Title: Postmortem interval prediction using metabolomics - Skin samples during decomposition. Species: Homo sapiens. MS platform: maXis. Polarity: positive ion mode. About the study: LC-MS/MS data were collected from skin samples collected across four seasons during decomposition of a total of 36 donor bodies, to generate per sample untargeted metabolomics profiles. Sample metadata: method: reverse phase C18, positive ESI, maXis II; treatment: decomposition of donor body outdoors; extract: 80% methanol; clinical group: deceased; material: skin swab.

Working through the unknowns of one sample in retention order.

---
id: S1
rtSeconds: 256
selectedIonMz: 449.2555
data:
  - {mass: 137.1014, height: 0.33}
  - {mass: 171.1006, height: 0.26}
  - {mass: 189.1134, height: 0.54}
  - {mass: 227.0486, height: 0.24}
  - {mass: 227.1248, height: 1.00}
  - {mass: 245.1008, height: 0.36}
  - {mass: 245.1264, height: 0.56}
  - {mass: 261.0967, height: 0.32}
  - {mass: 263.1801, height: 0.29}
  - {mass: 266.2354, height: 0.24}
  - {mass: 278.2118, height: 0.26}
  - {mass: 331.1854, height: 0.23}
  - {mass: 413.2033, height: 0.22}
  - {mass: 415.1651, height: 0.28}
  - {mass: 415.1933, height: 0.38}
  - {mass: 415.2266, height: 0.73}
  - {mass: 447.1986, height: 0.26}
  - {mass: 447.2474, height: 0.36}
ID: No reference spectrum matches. Tentative formulas, best first: C23H37N4O3S+ (score 0.14, explains 77%).

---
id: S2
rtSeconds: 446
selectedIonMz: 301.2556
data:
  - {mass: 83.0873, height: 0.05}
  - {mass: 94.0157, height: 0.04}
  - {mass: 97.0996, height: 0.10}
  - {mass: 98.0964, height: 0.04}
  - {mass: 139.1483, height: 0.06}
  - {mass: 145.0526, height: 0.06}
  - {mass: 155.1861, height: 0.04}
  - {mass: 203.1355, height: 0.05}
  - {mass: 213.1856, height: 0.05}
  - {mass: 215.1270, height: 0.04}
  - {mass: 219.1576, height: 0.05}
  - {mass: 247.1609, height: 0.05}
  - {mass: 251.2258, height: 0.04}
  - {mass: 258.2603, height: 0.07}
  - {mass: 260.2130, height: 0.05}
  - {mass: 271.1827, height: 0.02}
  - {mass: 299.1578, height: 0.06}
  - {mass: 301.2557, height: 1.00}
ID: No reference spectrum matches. No confident formula. By mass alone: 139.1483 C10H19+, 98.0964 C6H12N+, 97.0996 C7H13+, 83.0873 C6H11+.

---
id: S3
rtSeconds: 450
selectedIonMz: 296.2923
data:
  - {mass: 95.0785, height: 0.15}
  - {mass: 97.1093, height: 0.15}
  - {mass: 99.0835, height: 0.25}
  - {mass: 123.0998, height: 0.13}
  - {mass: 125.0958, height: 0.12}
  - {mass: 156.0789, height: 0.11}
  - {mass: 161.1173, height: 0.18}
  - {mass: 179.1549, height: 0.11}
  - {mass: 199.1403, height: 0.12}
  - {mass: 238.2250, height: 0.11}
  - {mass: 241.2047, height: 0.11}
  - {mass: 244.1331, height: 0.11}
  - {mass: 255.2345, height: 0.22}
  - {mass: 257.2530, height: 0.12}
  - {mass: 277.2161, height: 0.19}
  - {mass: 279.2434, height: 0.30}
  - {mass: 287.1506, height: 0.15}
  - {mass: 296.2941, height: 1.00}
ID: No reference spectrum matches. No confident formula.

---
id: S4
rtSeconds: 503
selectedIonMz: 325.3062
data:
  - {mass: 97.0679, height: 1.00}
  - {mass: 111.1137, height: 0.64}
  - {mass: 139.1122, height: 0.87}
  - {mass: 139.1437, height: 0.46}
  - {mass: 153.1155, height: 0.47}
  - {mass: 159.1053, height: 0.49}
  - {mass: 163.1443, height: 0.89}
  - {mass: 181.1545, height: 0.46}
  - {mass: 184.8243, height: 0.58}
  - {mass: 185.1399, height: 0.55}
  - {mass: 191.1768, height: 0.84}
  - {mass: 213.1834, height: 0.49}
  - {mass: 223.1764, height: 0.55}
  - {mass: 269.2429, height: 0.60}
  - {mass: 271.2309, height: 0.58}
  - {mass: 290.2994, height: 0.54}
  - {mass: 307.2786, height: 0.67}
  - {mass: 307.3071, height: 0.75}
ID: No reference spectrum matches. No confident formula. Precursor loses C4H8 to 269.2429.
